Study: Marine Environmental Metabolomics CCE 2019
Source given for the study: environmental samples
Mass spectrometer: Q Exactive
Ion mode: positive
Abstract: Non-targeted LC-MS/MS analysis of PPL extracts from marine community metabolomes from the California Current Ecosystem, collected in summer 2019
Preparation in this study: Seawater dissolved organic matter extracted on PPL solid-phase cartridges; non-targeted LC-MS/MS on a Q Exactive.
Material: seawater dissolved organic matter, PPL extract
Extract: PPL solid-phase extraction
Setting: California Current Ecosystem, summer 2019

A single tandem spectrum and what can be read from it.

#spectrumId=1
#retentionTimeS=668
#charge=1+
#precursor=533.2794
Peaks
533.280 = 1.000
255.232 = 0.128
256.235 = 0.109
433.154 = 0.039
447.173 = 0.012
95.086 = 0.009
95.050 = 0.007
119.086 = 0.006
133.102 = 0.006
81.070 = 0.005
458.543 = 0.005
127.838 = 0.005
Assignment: Tentative composition C35H37N2O3+.
